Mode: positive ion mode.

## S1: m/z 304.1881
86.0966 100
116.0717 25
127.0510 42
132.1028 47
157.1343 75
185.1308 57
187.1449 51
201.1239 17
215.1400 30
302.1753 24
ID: C13H26N3O5+; most likely C13H25N3O5 as [M+H]+. No structure assigned. (p = 0.87). Observed at 1.6 min.
Annotated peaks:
- 215.1400: C10H19N2O3+ (loss of C3H7NO2)
- 201.1239: C9H17N2O3+
- 187.1449: C9H19N2O2+
- 157.1343: C8H17N2O+
- 132.1028: C6H14NO2+
- 127.0510: C5H7N2O2+
- 116.0717: C5H10NO2+
- 86.0966: C5H12N+

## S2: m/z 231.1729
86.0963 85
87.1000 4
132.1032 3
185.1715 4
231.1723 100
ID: C11H23N2O3+; most likely C11H22N2O3 as [M+H]+. No structure assigned. Class: Carboxylic acids and derivatives. (p = 0.97). Observed at 1.7 min.
Possible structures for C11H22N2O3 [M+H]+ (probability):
- CCCCNCC(=O)NC(C(=O)O)C(C)C 6%
- Leucylvaline, CC(C)CC(N)C(=O)NC(C(=O)O)C(C)C 4%
- something else 90%
Annotated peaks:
- 231.1723: precursor
- 86.0963: C5H12N+

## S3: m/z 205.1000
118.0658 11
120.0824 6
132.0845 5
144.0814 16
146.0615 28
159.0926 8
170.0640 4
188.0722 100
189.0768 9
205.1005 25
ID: Losses from the precursor: NH3 to 188.0722. Fragments with one fitting formula: 144.0814 C10H10N+, 118.0658 C8H8N+. Candidate ion formulas, none certain: C8H17N2O2S+ (score 0.18, explains 56%). Observed at 1.7 min.

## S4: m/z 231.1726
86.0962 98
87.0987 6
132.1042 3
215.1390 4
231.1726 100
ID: [M+H]+ of C11H22N2O3; a weak lead is H-Ile-Val-OH, CCC(C)C(N)C(=O)NC(C(=O)O)C(C)C or something close to it. Class: Carboxylic acids and derivatives. (p = 0.50). Observed at 1.7 min.
Possible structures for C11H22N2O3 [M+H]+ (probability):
- H-Ile-Val-OH, CCC(C)C(N)C(=O)NC(C(=O)O)C(C)C 50%
- Leucylvaline, CC(C)CC(N)C(=O)NC(C(=O)O)C(C)C 6%
- something else 44%
Annotated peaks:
- 231.1726: precursor
- 215.1390: C10H19N2O3+ (loss of CH4)
- 86.0962: C5H12N+

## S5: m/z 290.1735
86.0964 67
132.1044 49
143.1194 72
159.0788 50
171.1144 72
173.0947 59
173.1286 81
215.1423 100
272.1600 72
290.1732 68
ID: C12H24N3O5+; most likely C12H23N3O5 as [M+H]+. No structure assigned. A better scan would help confirm this. (p = 0.92). Observed at 1.6 min.
Annotated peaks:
- 290.1732: precursor
- 272.1600: C12H22N3O4+ (loss of H2O)
- 173.1286: C8H17N2O2+
- 171.1144: C8H15N2O2+
- 143.1194: C7H15N2O+
- 86.0964: C5H12N+

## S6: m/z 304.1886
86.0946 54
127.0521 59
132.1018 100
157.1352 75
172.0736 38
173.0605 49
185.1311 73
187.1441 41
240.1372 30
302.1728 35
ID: Composition C13H26N3O5+; not identified further. A better scan would help confirm this. Observed at 1.6 min.

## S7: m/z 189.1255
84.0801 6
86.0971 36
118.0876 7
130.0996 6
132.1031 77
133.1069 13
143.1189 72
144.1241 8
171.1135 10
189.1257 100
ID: Losses from the precursor: H2O to 171.1135, CH2O2 to 143.1189. Fragments with one fitting formula: 118.0876 C5H12NO2+, 86.0971 C5H12N+. Possible markers: 86.0971 (leucine or isoleucine immonium). Observed at 1.7 min.

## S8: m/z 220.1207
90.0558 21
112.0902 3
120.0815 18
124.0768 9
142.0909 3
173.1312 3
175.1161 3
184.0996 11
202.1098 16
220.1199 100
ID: Losses from the precursor: H2O to 202.1098, 2 H2O to 184.0996. Fragments with one fitting formula: 90.0558 C3H8NO2+. Observed at 1.7 min.

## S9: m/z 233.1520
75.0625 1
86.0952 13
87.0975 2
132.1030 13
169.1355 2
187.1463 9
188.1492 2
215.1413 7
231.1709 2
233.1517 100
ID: Composition C10H21N2O4+; not identified further. A better scan would help confirm this. Observed at 1.6 min.

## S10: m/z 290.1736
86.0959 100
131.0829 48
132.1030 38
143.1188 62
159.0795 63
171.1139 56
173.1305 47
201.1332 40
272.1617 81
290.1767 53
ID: Losses from the precursor: H2O to 272.1617. Candidate ion formulas, none certain: C17H24NO3+ (score 0.91, explains 44%). The first would be C17H23NO3 as [M+H]+. Assuming C17H24NO3+: fragments: 272.1617 C17H22NO2+, 159.0795 C11H11O+, 132.1030 C6H14NO2+, 86.0959 C5H12N+. Observed at 1.7 min.

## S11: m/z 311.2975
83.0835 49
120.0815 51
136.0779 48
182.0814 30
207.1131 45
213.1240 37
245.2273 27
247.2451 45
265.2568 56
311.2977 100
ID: Losses from the precursor: C2H6O to 265.2568. Observed at 1.6 min.

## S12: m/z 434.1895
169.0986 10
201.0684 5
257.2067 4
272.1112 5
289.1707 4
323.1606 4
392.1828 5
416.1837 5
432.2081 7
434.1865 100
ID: Not annotated. Observed at 1.6 min.

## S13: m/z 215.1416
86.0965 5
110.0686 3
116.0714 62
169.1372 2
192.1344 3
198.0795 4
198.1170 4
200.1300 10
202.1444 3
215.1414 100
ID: Fragments with one fitting formula: 116.0714 C5H10NO2+. Observed at 1.6 min.

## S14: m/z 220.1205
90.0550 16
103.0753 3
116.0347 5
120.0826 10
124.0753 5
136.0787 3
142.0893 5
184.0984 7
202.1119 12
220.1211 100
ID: Losses from the precursor: 2 H2O to 184.0984. Observed at 1.7 min.

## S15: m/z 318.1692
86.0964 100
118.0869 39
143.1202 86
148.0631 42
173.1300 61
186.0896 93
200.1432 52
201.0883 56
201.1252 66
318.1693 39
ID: C13H24N3O6+; most likely C13H23N3O6 as [M+H]+. No structure assigned. A better scan would help confirm this. (p = 0.85). Observed at 1.6 min.
Annotated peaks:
- 318.1693: precursor
- 201.0883: C8H13N2O4+
- 186.0896: C12H12NO+
- 173.1300: C8H17N2O2+
- 118.0869: C5H12NO2+
- 86.0964: C5H12N+

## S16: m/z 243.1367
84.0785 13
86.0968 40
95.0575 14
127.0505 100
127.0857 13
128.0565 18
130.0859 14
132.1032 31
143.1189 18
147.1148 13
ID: C11H19N2O4+; most likely C11H18N2O4 as [M+H]+. No structure assigned. A better scan would help confirm this. (p = 0.73). Observed at 1.6 min.
Annotated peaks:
- 143.1189: C7H15N2O+
- 132.1032: C6H14NO2+
- 130.0859: C6H12NO2+
- 127.0857: C6H11N2O+
- 127.0505: C5H7N2O2+
- 86.0968: C5H12N+

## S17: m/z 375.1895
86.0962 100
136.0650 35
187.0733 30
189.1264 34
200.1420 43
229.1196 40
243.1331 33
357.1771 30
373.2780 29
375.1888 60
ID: Tentative composition C15H27N4O7+. This spectrum alone may not be enough to confirm it. (p = 0.72). Observed at 1.6 min.
Annotated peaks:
- 375.1888: precursor
- 357.1771: C15H25N4O6+ (loss of H2O)
- 243.1331: C11H19N2O4+
- 229.1196: C10H17N2O4+
- 200.1420: C14H18N+
- 189.1264: C13H17O+
- 86.0962: C5H12N+

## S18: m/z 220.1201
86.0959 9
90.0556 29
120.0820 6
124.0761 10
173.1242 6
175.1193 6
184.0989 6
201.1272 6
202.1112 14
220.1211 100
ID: Losses from the precursor: H2O to 202.1112, 2 H2O to 184.0989. Fragments with one fitting formula: 90.0556 C3H8NO2+, 86.0959 C5H12N+. Possible markers: 86.0959 (leucine or isoleucine immonium). Observed at 1.7 min.

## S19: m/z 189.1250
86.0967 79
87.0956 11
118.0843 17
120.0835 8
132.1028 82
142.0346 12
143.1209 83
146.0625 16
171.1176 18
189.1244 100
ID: Composition C8H17N2O3+; not identified further. Class: Carboxylic acids and derivatives. A better scan would help confirm this. (p = 0.98). Observed at 1.7 min.
Annotated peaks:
- 189.1244: precursor
- 132.1028: C6H14NO2+ (loss of C2H3NO)
- 86.0967: C5H12N+

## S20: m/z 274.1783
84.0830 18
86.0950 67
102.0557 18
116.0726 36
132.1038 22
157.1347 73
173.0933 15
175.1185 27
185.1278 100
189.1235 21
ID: C12H24N3O4+; most likely C12H23N3O4 as [M+H]+. No structure assigned. A better scan would help confirm this. (p = 0.81). Observed at 1.7 min.
Annotated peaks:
- 189.1235: C8H17N2O3+ (loss of C4H7NO)
- 185.1278: C9H17N2O2+ (loss of C3H7NO2)
- 173.0933: C7H13N2O3+
- 157.1347: C8H17N2O+
- 102.0557: C4H8NO2+
- 86.0950: C5H12N+

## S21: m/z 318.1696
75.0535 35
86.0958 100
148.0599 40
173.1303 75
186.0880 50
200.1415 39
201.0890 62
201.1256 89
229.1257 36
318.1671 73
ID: Tentative composition C18H24NO4+. (p = 0.59). Observed at 1.6 min.
Annotated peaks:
- 318.1671: precursor
- 201.1256: C14H17O+
- 201.0890: C13H13O2+
- 200.1415: C14H18N+
- 148.0599: C5H10NO4+
- 86.0958: C5H12N+

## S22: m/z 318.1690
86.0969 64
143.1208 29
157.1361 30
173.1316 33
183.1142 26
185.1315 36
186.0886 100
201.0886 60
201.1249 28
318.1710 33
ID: C13H24N3O6+; most likely C13H23N3O6 as [M+H]+. No structure assigned. A better scan would help confirm this. (p = 0.91). Observed at 1.5 min.
Annotated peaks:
- 201.1249: C9H17N2O3+
- 201.0886: C8H13N2O4+
- 183.1142: C9H15N2O2+
- 86.0969: C5H12N+

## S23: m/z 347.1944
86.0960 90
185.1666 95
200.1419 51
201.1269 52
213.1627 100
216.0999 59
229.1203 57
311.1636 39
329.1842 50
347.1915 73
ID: C14H27N4O6+; most likely C14H26N4O6 as [M+H]+. No structure assigned. Class: Polypeptides. A better scan would help confirm this. (p = 0.90). Observed at 1.7 min.
Annotated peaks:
- 347.1915: precursor
- 329.1842: C14H25N4O5+ (loss of H2O)
- 185.1666: C10H21N2O+
- 86.0960: C5H12N+

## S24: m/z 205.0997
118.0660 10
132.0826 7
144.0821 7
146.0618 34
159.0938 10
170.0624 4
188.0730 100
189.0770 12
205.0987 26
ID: Losses from the precursor: NH3 to 188.0730, CH2O2 to 159.0938. Candidate ion formulas, none certain: C8H17N2O2S+ (score 0.32, explains 65%). Observed at 1.7 min.

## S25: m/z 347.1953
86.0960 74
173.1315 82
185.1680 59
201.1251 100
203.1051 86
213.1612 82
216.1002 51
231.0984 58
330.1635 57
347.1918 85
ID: C14H27N4O6+; most likely C14H26N4O6 as [M+H]+. No structure assigned. A better scan would help confirm this. (p = 0.82). Observed at 1.6 min.
Annotated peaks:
- 347.1918: precursor
- 330.1635: C14H24N3O6+ (loss of NH3)
- 231.0984: C9H15N2O5+
- 213.1612: C11H21N2O2+
- 201.1251: C9H17N2O3+
- 86.0960: C5H12N+

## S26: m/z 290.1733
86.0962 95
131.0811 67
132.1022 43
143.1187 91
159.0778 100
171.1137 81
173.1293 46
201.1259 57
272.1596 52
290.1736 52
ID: C12H24N3O5+; most likely C12H23N3O5 as [M+H]+. No structure assigned. A better scan would help confirm this. (p = 0.73). Observed at 1.7 min.
Possible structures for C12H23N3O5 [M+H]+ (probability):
- Ser-Ala-Leu, CC(C)CC(NC(=O)C(C)NC(=O)C(N)CO)C(=O)O 4%
- Gly-Thr-Leu, CC(C)CC(NC(=O)C(NC(=O)CN)C(C)O)C(=O)O 4%
- Ala-Ser-Ile, CCC(C)C(NC(=O)C(CO)NC(=O)C(C)N)C(=O)O 3%
- something else 89%
Annotated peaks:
- 290.1736: precursor
- 272.1596: C12H22N3O4+ (loss of H2O)
- 173.1293: C8H17N2O2+
- 171.1137: C8H15N2O2+
- 159.0778: C6H11N2O3+
- 143.1187: C7H15N2O+
- 132.1022: C6H14NO2+
- 131.0811: C5H11N2O2+
- 86.0962: C5H12N+

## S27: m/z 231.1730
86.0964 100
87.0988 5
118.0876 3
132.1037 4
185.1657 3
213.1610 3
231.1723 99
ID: [M+H]+ of C11H22N2O3; a weak lead is H-Ile-Val-OH, CCC(C)C(N)C(=O)NC(C(=O)O)C(C)C or something close to it. Class: Carboxylic acids and derivatives. (p = 0.51). Observed at 1.7 min.
Possible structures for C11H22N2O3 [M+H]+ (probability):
- H-Ile-Val-OH, CCC(C)C(N)C(=O)NC(C(=O)O)C(C)C 51%
- Leucylvaline, CC(C)CC(N)C(=O)NC(C(=O)O)C(C)C 6%
- something else 43%
Annotated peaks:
- 231.1723: precursor
- 86.0964: C5H12N+

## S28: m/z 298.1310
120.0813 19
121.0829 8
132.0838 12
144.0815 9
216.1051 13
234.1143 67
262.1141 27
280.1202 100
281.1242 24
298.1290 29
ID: C14H20NO6+; most likely C14H19NO6 as [M+H]+. No structure assigned. Class: Carboxylic acids and derivatives. A better scan would help confirm this. (p = 0.89). Observed at 1.5 min.
Possible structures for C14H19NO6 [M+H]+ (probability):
- O=C(O)C(Cc1ccccc1)NCC(=O)C(O)C(O)CO 13%
- something else 87%
Annotated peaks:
- 298.1290: precursor
- 280.1202: C14H18NO5+ (loss of H2O)
- 234.1143: C13H16NO3+ (loss of CH2O2 + H2O)
- 144.0815: C10H10N+
- 120.0813: C8H10N+

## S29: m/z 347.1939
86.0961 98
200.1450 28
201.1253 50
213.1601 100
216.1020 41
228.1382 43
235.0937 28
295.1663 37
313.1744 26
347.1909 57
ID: C14H27N4O6+; most likely C14H26N4O6 as [M+H]+. No structure assigned. Class: Polypeptides. A better scan would help confirm this. (p = 0.90). Observed at 1.7 min.
Annotated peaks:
- 347.1909: precursor
- 235.0937: C8H15N2O6+
- 216.1020: C13H14NO2+
- 213.1601: C11H21N2O2+
- 86.0961: C5H12N+

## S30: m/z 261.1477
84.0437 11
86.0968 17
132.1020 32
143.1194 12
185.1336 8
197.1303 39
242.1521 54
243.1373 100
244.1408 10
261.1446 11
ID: Composition C11H21N2O5+; not identified further. Observed at 1.5 min.

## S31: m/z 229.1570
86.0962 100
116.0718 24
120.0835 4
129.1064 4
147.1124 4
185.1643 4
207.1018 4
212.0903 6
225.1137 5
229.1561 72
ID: C11H21N2O3+; most likely C11H20N2O3 as [M+H]+. No structure assigned. Class: Carboxylic acids and derivatives. A better scan would help confirm this. (p = 0.81). Observed at 1.6 min.
Annotated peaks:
- 229.1561: precursor
- 116.0718: C5H10NO2+
- 86.0962: C5H12N+

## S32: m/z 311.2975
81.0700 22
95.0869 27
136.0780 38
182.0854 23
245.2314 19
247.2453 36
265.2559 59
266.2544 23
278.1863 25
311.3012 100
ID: Losses from the precursor: C2H6O to 265.2559. Fragments with one fitting formula: 95.0869 C7H11+. Observed at 1.5 min.

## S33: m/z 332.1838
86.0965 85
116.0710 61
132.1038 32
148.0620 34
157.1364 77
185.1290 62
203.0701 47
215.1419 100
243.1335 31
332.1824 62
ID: C14H26N3O6+; most likely C14H25N3O6 as [M+H]+. No structure assigned. A better scan would help confirm this. (p = 0.89). Observed at 1.7 min.
Annotated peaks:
- 332.1824: precursor
- 243.1335: C11H19N2O4+ (loss of C3H7NO2)
- 203.0701: C12H11O3+
- 185.1290: C9H17N2O2+
- 148.0620: C5H10NO4+
- 116.0710: C5H10NO2+
- 86.0965: C5H12N+

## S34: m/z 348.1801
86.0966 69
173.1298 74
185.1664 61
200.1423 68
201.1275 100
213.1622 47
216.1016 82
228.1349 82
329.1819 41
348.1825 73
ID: Tentative composition C19H26NO5+. (p = 0.55). Observed at 1.7 min.
Annotated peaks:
- 348.1825: precursor
- 216.1016: C13H14NO2+
- 213.1622: C16H21+
- 201.1275: C14H17O+
- 200.1423: C14H18N+
- 86.0966: C5H12N+

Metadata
Sample origin: Mus musculus
Acquired on: maXis
Preparation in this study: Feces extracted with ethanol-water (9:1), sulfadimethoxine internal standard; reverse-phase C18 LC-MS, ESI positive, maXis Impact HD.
Run details: antibiotics: none; time: 11 months; health: NASH, HCC, CD8KO; treatment: high-fat diet; extract: ethanol-water (9:1); genotype: Cd8a knockout; method: reverse phase C18, ESI positive, maXis Impact HD; strain: C57Bl/6; material: feces
Project: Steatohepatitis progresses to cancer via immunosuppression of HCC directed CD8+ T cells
